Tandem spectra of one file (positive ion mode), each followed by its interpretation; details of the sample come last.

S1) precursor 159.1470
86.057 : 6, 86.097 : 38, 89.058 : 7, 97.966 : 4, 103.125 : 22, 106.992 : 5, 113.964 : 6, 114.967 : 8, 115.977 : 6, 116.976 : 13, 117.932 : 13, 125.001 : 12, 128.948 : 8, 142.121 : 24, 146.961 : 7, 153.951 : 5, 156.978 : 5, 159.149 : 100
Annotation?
Mass differences fit NH3 to 142.121. Eluted at 0.6 min.

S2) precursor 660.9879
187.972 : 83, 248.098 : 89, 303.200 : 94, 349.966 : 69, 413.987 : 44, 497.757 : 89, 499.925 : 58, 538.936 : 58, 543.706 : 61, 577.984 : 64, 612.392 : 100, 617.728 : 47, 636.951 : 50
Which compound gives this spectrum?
Likely inorganic or metal-containing ion. (p = 0.65). Eluted at 0.8 min.

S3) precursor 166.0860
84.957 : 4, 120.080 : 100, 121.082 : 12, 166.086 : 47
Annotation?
Likely Phenylalanine, NC(Cc1ccccc1)C(=O)O (C9H11NO2, [M+H]+). Likely class: Carboxylic acids and derivatives. (p = 0.88). Eluted at 0.9 min.
Assigned peaks: 120.080 = C8H10N+ phenylalanine immonium; 166.086 = precursor
Candidates for C9H11NO2 [M+H]+, with the chance of each: Phenylalanine, NC(Cc1ccccc1)C(=O)O (0.88); not listed (0.12)

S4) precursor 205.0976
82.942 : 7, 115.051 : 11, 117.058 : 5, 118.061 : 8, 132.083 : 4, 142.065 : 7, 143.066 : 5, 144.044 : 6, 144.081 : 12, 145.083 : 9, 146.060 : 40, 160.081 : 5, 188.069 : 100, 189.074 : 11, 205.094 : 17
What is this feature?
Composition C11H13N2O2+; not identified further. A better scan would help confirm this. Eluted at 1.9 min.

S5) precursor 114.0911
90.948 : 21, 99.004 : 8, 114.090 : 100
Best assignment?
Composition C6H12NO+; not identified further. A better scan would help confirm this. Eluted at 1.9 min.

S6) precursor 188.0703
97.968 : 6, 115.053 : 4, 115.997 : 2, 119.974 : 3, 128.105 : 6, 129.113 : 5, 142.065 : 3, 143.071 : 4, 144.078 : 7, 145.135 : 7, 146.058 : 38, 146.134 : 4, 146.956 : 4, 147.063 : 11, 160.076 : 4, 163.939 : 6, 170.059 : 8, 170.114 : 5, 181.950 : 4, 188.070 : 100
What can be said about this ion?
Composition C11H10NO2+; not identified further. Eluted at 2.0 min.

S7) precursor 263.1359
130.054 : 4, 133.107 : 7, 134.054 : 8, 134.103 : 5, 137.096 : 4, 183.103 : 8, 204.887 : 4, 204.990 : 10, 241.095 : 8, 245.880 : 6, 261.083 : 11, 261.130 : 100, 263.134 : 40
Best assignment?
Best ion formula, uncertain: C12H20N2NaO3+. Another ion of the same compound would help confirm this. Eluted at 2.1 min.

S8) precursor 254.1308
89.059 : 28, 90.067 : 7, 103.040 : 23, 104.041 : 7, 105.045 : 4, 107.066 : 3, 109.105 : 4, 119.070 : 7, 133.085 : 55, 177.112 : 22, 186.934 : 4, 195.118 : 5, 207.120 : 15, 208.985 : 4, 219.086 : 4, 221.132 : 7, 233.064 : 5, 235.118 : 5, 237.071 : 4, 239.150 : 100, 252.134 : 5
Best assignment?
No confident match or formula. Eluted at 2.1 min.

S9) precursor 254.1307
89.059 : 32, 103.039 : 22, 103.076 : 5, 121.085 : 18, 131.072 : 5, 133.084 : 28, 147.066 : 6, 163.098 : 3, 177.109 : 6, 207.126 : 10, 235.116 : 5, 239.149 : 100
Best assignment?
Not annotated. Eluted at 2.1 min.

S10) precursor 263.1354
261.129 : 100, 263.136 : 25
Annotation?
Best ion formula, uncertain: C12H20N2NaO3+. Another ion of the same compound would help confirm this. Eluted at 2.1 min.

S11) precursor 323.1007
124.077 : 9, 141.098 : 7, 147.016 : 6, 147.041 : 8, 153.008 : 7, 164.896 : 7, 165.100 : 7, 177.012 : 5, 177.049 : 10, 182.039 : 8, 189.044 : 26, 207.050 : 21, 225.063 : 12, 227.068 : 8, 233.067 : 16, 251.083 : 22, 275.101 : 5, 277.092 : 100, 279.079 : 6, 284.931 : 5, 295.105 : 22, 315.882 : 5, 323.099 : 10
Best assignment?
Best ion formula, uncertain: C18H15N2O4+. A better scan would help confirm this. Eluted at 2.1 min.

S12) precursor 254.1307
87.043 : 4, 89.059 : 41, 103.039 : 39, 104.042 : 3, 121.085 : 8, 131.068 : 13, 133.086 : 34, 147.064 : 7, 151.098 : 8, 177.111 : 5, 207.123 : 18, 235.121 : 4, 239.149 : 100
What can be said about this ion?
No confident match or formula. Eluted at 2.1 min.

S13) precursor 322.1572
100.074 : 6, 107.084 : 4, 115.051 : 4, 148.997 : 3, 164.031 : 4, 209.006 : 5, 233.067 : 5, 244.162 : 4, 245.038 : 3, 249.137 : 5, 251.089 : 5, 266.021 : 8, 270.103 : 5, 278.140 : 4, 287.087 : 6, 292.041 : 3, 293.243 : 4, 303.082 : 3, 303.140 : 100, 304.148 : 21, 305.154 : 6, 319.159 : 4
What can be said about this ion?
Tentative formulas, best first: C16H24N3O2S+ 0.08. Eluted at 2.2 min.

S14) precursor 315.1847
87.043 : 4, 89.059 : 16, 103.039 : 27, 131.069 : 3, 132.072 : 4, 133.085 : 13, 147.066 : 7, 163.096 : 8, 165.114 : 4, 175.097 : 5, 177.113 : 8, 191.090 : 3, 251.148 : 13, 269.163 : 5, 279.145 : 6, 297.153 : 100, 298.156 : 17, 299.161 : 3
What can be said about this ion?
Probably not a sample metabolite as such: magnesium adduct ion, MgC15H31O3S+. (p = 0.50). Eluted at 2.3 min.

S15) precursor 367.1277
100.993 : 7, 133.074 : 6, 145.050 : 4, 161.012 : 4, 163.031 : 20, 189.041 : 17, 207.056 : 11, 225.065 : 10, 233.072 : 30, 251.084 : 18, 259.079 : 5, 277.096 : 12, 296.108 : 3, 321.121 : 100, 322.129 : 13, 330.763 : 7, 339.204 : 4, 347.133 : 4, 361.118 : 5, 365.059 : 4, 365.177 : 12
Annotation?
Best ion formula, uncertain: C20H19N2O5+. A better scan would help confirm this. (p = 0.78). Eluted at 2.3 min.
Assigned peaks: 189.041 = C10H7NO3+•; 225.065 = C13H9N2O2+; 233.072 = C15H9N2O+; 277.096 = C17H13N2O2+ loss of C3H6O3; 321.121 = C19H17N2O3+ loss of CH2O2; 322.129 = C19H18N2O3+•

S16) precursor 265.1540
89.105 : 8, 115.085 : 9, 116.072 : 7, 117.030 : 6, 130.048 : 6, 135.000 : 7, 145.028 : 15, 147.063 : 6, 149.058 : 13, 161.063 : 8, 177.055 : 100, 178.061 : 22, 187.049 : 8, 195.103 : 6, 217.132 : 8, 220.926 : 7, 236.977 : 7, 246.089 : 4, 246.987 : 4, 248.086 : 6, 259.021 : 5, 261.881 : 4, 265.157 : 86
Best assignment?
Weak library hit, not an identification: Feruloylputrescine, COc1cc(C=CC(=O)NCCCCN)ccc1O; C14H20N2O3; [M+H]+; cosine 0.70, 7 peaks. Tentative formulas, best first: C14H21N2O3+ 0.24. By mass alone: 115.085 C5H11N2O+. Eluted at 2.4 min.

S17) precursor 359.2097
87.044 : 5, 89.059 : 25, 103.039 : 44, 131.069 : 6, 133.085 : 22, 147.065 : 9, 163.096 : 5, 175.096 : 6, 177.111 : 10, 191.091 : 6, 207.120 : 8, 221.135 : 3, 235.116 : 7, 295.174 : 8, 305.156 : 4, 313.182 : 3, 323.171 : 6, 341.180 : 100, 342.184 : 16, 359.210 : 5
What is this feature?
Probably not a sample metabolite as such: magnesium adduct ion, MgC17H35O4S+. (p = 0.81). Eluted at 2.5 min.

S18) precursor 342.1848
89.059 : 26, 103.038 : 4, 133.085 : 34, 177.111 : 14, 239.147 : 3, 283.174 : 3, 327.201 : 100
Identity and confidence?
Probably not a sample metabolite as such: magnesium adduct ion, MgC18H28N3S+. (p = 0.64). Eluted at 2.5 min.

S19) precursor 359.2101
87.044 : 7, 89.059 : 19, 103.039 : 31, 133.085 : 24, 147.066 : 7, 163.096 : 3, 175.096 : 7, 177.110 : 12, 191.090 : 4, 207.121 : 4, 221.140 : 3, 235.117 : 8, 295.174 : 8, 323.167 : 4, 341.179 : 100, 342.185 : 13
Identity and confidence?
Probably not a sample metabolite as such: magnesium adduct ion, MgC17H35O4S+. (p = 0.81). Eluted at 2.5 min.

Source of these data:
Sample origin: Homo sapiens
MS platform: maXis impact HD
Method: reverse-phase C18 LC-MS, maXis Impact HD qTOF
Extract: 90% ethanol-water
Material: stool (fecal swab)
Project: American Gut Phase 1 - Metabolomics
